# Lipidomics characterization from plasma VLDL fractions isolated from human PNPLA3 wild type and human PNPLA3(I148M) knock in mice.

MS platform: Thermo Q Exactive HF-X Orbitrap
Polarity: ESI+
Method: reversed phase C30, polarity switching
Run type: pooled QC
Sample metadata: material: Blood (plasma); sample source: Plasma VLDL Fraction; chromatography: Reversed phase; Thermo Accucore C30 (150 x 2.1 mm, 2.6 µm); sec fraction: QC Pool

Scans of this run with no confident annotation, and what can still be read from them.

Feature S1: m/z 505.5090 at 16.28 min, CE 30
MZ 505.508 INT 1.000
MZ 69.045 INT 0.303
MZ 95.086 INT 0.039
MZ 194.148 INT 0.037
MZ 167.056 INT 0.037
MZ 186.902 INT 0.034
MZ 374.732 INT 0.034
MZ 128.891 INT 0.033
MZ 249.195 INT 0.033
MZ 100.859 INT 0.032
Formula candidates: C33H65N2O+ (score 0.08, explains 24%). Fragments with one fitting formula: 95.086 C7H11+, 69.045 C3H5N2+.

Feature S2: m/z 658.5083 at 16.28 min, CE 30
MZ 89.060 INT 1.000 [C4H9O2+]
MZ 133.086 INT 0.549 [C6H13O3+]
MZ 359.313 INT 0.289
MZ 358.310 INT 0.279 [C24H40NO+]
MZ 105.070 INT 0.192 [C8H9+]
MZ 385.329 INT 0.161
MZ 177.112 INT 0.105 [C8H17O4+]
MZ 384.326 INT 0.096
MZ 87.045 INT 0.054 [C4H7O2+]
MZ 591.104 INT 0.053
Tentative composition C33H72NO11+. Confidence 0.74. The spectrum may be mixed.

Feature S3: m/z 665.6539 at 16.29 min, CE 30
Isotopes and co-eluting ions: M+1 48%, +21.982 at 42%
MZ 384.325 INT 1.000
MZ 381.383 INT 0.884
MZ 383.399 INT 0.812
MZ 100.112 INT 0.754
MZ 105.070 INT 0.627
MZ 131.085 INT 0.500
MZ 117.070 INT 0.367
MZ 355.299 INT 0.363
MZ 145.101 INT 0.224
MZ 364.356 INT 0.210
C42H85N2O3+; most likely C42H84N2O3 as [M+H]+. No structure assigned.

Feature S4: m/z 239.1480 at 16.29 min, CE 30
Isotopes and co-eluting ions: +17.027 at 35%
MZ 89.060 INT 1.000 [C4H9O2+]
MZ 163.075 INT 0.428
MZ 133.086 INT 0.385 [C6H13O3+]
MZ 59.050 INT 0.360 [C3H7O+]
MZ 105.034 INT 0.324 [C7H5O+]
MZ 213.752 INT 0.310
MZ 85.905 INT 0.067
Tentatively pentaethylene glycol, OCCOCCOCCOCCOCCO or a related isomer (C10H22O6, [M+H]+). Confidence 0.61.
Ranked candidates for C10H22O6 [M+H]+: pentaethylene glycol, OCCOCCOCCOCCOCCO 26%; other 74%

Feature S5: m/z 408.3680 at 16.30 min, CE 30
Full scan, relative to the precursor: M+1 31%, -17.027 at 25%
MZ 89.060 INT 1.000
MZ 133.086 INT 0.679
MZ 195.122 INT 0.418 [C8H19O5+]
MZ 81.019 INT 0.302 [CH5O4+]
MZ 250.177 INT 0.163
MZ 94.027 INT 0.159
MZ 62.015 INT 0.140
MZ 160.845 INT 0.131
MZ 58.963 INT 0.110
MZ 59.057 INT 0.107
C22H50NO5+; most likely C22H46O5 as [M+NH4]+. No structure assigned. Confidence 0.77.
Ranked candidates for C22H46O5 [M+NH4]+: 2-[2-[2-(2-tetradecoxyethoxy)ethoxy]ethoxy]ethanol, CCCCCCCCCCCCCCOCCOCCOCCOCCO 14%; CCCCCCCCCCCCC(C)OCCOCCOCCOCCO (in silico) 3%; other 83%

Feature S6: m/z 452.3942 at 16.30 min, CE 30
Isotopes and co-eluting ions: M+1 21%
MZ 89.060 INT 1.000
MZ 133.086 INT 0.604
MZ 214.053 INT 0.273
MZ 239.148 INT 0.186 [C10H23O6+]
MZ 145.122 INT 0.120 [C8H17O2+]
MZ 177.112 INT 0.120
MZ 163.132 INT 0.110 [C8H19O3+]
MZ 53.011 INT 0.066
MZ 89.899 INT 0.065
MZ 70.916 INT 0.062
Tentatively CCCCCCCCCCCCCCOCCOCCOCCOCCOCCO or a related isomer (C24H50O6, [M+NH4]+). Class: Organooxygen compounds. Confidence 0.51.
Ranked candidates for C24H50O6 [M+NH4]+: CCCCCCCCCCCCCCOCCOCCOCCOCCOCCO 32%; other 68%

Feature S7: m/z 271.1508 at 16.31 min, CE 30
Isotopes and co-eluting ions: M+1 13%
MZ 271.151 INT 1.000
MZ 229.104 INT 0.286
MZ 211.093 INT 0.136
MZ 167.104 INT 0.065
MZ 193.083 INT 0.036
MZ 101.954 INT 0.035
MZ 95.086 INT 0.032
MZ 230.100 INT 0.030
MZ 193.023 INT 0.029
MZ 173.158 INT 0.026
Neutral losses: C3H6 to 229.104. Fragments with one fitting formula: 95.086 C7H11+.

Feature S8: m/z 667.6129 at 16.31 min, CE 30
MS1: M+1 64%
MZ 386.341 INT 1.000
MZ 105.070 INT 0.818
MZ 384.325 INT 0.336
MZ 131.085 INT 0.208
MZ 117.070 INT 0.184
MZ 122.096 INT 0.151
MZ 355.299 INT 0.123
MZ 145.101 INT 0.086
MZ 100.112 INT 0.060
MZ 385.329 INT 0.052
Fragments with one fitting formula: 145.101 C11H13+, 131.085 C10H11+, 122.096 C8H12N+, 117.070 C9H9+, 105.070 C8H9+, 100.112 C6H14N+.

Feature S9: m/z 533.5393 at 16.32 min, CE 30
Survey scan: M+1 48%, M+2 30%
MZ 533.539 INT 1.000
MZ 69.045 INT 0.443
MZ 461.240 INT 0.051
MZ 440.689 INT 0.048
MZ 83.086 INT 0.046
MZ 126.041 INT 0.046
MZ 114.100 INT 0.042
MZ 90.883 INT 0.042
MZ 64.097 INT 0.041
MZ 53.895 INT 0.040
Formula candidates: C35H69N2O+ (score 0.14, explains 32%). Fragments with one fitting formula: 83.086 C6H11+, 69.045 C3H5N2+.

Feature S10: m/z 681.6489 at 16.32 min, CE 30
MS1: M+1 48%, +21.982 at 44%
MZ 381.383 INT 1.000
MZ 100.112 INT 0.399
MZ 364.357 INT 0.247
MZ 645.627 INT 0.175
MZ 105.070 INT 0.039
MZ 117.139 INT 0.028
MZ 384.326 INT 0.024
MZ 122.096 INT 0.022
Composition C42H85N2O4+; not identified further.

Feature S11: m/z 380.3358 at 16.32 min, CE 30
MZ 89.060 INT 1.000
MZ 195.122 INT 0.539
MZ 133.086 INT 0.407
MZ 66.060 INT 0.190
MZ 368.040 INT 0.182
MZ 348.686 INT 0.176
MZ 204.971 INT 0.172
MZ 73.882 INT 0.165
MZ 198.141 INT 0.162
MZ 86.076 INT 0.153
Fragments with one fitting formula: 133.086 C6H13O3+, 89.060 C4H9O2+.

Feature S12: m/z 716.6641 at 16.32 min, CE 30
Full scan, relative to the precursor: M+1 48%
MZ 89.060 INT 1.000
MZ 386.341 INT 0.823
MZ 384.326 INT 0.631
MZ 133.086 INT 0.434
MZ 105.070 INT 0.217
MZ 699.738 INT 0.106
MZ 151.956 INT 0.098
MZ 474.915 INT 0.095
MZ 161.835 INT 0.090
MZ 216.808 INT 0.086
Fragments with one fitting formula: 133.086 C6H13O3+, 105.070 C8H9+, 89.060 C4H9O2+.

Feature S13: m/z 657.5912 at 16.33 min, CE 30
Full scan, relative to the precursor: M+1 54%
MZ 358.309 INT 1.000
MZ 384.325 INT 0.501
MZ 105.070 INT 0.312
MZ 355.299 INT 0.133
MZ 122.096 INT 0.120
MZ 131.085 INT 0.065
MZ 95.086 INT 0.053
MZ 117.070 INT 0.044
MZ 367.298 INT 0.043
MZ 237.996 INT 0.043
Tentative composition C42H77N2O3+.

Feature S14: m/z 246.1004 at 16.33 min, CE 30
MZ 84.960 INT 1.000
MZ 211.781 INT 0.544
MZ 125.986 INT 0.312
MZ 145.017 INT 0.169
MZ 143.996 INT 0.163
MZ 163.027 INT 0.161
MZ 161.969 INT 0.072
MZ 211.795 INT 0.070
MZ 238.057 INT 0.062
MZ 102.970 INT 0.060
Likely calcium adduct ion: CaC9H20NO4+. Confidence 0.51.

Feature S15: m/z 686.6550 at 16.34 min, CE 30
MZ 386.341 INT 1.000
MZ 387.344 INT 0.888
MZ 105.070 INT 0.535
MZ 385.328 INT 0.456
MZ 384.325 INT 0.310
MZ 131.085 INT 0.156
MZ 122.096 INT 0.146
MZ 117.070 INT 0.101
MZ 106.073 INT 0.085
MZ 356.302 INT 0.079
Fragments with one fitting formula: 131.085 C10H11+, 122.096 C8H12N+, 117.070 C9H9+, 105.070 C8H9+. The spectrum may be mixed.

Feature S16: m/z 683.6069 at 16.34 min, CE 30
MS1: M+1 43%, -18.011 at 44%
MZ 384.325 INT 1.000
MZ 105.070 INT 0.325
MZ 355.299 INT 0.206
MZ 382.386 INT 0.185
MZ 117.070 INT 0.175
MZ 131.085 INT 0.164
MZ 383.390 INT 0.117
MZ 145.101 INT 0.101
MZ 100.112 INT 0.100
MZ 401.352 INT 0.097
Fragments with one fitting formula: 145.101 C11H13+, 131.085 C10H11+, 117.070 C9H9+, 105.070 C8H9+, 100.112 C6H14N+.

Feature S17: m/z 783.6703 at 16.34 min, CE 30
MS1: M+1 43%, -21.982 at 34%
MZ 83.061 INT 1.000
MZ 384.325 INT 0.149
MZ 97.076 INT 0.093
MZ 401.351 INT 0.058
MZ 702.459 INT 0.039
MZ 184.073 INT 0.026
Fragments with one fitting formula: 97.076 C5H9N2+, 83.061 C4H7N2+.

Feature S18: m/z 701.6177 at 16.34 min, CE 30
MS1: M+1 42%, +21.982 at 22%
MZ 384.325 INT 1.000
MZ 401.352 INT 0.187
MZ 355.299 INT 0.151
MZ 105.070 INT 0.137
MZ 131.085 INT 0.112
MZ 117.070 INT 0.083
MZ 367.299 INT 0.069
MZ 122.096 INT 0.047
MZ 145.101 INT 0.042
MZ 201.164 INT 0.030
Tentative composition C44H81N2O4+.

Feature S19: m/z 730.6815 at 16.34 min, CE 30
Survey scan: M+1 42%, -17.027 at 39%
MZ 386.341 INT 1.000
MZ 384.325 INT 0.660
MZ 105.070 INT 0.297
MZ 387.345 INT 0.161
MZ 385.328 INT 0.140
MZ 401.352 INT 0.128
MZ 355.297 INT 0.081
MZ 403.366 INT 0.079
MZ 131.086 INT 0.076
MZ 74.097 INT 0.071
Formula candidates: C44H93NO4P+ (score 0.15, explains 57%). Fragments with one fitting formula: 131.086 C10H11+, 105.070 C8H9+, 74.097 C4H12N+.

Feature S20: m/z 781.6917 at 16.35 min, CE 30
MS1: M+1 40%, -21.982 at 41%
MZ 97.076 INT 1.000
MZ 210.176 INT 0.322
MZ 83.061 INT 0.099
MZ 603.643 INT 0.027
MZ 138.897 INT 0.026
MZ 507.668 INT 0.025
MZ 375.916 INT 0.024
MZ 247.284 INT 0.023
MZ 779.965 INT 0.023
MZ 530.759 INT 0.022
Fragments with one fitting formula: 97.076 C5H9N2+, 83.061 C4H7N2+.

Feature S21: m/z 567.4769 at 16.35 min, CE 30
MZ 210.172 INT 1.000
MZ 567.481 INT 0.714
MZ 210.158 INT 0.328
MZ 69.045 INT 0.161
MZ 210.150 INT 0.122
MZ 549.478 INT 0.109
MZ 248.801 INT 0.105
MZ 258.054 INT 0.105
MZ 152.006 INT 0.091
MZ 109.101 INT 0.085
Fragments with one fitting formula: 109.101 C8H13+, 69.045 C3H5N2+.

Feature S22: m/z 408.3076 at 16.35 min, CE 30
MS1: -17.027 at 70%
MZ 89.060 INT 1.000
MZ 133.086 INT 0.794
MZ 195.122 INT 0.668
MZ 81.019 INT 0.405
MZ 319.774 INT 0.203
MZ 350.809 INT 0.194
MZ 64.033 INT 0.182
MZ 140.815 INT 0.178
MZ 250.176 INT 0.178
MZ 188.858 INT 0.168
Fragments with one fitting formula: 133.086 C6H13O3+, 89.060 C4H9O2+.

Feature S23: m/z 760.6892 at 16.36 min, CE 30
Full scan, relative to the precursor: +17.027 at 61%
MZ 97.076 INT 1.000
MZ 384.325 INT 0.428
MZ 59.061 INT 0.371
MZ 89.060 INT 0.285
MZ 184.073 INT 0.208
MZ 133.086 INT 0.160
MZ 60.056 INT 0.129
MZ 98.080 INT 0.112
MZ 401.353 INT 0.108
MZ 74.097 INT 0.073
Fragments with one fitting formula: 133.086 C6H13O3+, 97.076 C5H9N2+, 89.060 C4H9O2+, 74.097 C4H12N+.

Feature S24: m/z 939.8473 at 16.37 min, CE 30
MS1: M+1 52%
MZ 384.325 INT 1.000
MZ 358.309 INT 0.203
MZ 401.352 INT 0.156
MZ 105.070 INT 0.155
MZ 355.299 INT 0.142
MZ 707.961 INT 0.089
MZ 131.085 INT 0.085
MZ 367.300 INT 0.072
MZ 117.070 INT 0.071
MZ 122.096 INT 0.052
Fragments with one fitting formula: 131.085 C10H11+, 122.096 C8H12N+, 117.070 C9H9+, 105.070 C8H9+.

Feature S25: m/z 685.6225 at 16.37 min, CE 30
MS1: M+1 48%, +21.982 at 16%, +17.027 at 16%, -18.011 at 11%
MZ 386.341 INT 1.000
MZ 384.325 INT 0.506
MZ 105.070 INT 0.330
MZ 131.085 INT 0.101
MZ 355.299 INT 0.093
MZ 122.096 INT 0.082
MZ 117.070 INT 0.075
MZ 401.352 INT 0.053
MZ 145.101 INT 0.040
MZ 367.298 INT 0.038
Tentative composition C44H81N2O3+.

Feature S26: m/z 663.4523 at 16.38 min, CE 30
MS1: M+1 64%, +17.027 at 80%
MZ 495.265 INT 1.000 [C30H40O4P+]
MZ 381.383 INT 0.590
MZ 439.202 INT 0.386 [C26H32O4P+]
MZ 100.112 INT 0.335
MZ 551.326 INT 0.182
MZ 364.356 INT 0.175
MZ 57.071 INT 0.076 [C4H9+]
MZ 69.045 INT 0.047
MZ 117.139 INT 0.041
MZ 55.028 INT 0.036
C42H64O4P+; most likely C42H63O4P as [M+H]+. No structure assigned. Confidence 0.81.
Ranked candidates for C42H63O4P [M+H]+: Tris(2,4-di-tert-butylphenyl)phosphate, CC(C)(C)c1ccc(OP(=O)(Oc2ccc(C(C)(C)C)cc2C(C)(C)C)Oc2ccc(C(C)(C)C)cc2C(C)(C)C)c(C(C)(C)C)c1 30%; tris(3,5-ditert-butylphenyl) phosphate, CC(C)(C)c1cc(OP(=O)(Oc2cc(C(C)(C)C)cc(C(C)(C)C)c2)Oc2cc(C(C)(C)C)cc(C(C)(C)C)c2)cc(C(C)(C)C)c1 3%; other 67%

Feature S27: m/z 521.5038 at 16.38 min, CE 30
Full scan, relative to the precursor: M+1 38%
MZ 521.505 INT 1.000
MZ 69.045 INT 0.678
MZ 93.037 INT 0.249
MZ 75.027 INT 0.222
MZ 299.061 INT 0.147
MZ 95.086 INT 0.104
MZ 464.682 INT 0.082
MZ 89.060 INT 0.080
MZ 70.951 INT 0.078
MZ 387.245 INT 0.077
Fragments with one fitting formula: 95.086 C7H11+, 89.060 C4H9O2+, 69.045 C3H5N2+.

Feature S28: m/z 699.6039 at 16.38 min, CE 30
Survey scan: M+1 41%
MZ 105.070 INT 1.000 [C8H9+]
MZ 384.325 INT 0.912
MZ 400.320 INT 0.647 [C26H42NO2+]
MZ 122.096 INT 0.447 [C8H12N+]
MZ 417.346 INT 0.324
MZ 131.085 INT 0.179 [C10H11+]
MZ 401.351 INT 0.119
MZ 355.298 INT 0.116
MZ 117.070 INT 0.109 [C9H9+]
MZ 120.081 INT 0.088 [C8H10N+]
Tentative composition C44H79N2O4+. Confidence 0.64.
Ranked candidates for C44H78N2O4 [M+H]+: CCCCCCC(O)CC=CCCCCCCCC(=O)NCc1cccc(CNC(=O)CCCCCCCCCCC(O)CCCCCC)c1 (in silico) 15%; other 85%

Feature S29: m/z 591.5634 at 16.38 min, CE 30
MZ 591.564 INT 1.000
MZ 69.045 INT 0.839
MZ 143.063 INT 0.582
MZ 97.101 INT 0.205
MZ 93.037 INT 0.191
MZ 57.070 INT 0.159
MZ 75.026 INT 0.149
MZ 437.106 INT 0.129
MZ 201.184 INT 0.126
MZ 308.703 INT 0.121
Fragments with one fitting formula: 97.101 C7H13+, 69.045 C3H5N2+.

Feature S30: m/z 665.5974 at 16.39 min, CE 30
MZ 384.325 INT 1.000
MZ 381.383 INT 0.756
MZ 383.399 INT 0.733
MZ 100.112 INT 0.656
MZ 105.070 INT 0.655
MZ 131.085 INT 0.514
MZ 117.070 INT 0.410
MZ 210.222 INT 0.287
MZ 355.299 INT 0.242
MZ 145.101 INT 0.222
Fragments with one fitting formula: 145.101 C11H13+, 131.085 C10H11+, 117.070 C9H9+, 105.070 C8H9+, 100.112 C6H14N+. The spectrum may be mixed.

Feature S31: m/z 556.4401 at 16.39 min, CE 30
MZ 210.213 INT 1.000
MZ 89.060 INT 0.757 [C4H9O2+]
MZ 133.086 INT 0.530 [C6H13O3+]
MZ 210.224 INT 0.175
MZ 177.112 INT 0.106 [C8H17O4+]
MZ 98.977 INT 0.081
MZ 326.788 INT 0.081
MZ 368.198 INT 0.077
MZ 105.070 INT 0.075 [C8H9+]
MZ 274.289 INT 0.068
C28H62NO9+; most likely C28H58O9 as [M+NH4]+. No structure assigned. A better scan would help confirm this. Confidence 0.72.
Ranked candidates for C28H58O9 [M+NH4]+: Octaethylene glycol monododecyl ether, CCCCCCCCCCCCOCCOCCOCCOCCOCCOCCOCCOCCO 37%; other 63%

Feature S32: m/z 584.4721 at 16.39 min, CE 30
MZ 89.060 INT 1.000 [C4H9O2+]
MZ 133.086 INT 0.669 [C6H13O3+]
MZ 459.339 INT 0.080
MZ 232.826 INT 0.078
MZ 177.112 INT 0.070 [C8H17O4+]
MZ 125.936 INT 0.069
MZ 235.898 INT 0.067
MZ 167.104 INT 0.066
MZ 108.939 INT 0.066
Tentatively CCCCCCCCCCCCCCOCCOCCOCCOCCOCCOCCOCCOCCO or a related isomer (C30H62O9, [M+NH4]+). Class: Organooxygen compounds. Confidence 0.52.
Ranked candidates for C30H62O9 [M+NH4]+: CCCCCCCCCCCCCCOCCOCCOCCOCCOCCOCCOCCOCCO 35%; other 65%

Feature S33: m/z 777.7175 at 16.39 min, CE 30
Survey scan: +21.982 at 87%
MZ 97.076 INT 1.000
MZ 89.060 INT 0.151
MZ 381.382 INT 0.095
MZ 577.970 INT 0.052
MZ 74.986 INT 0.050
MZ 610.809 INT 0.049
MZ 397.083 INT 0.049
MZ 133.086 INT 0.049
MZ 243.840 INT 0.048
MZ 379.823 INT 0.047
Fragments with one fitting formula: 97.076 C5H9N2+, 89.060 C4H9O2+.

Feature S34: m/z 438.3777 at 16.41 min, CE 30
MZ 89.060 INT 1.000
MZ 133.086 INT 0.961
MZ 211.118 INT 0.440 [C8H19O6+]
MZ 239.148 INT 0.344 [C10H23O6+]
MZ 211.105 INT 0.171
MZ 133.065 INT 0.078 [C9H9O+]
MZ 195.122 INT 0.073
MZ 66.028 INT 0.066
MZ 93.017 INT 0.060
MZ 179.908 INT 0.060
C23H52NO6+; most likely C23H48O6 as [M+NH4]+. No structure assigned. Class: Organooxygen compounds. Confidence 0.85.
Ranked candidates for C23H48O6 [M+NH4]+: 2-[2-[2-[2-(2-tridecoxyethoxy)ethoxy]ethoxy]ethoxy]ethanol, CCCCCCCCCCCCCOCCOCCOCCOCCOCCO 13%; CCCCCCCCCCCC(C)OCCOCCOCCOCCOCCO (in silico) 8%; CCCCCCCC(CCCCC)OCCOCCOCCOCCOCCO 3%; other 76%
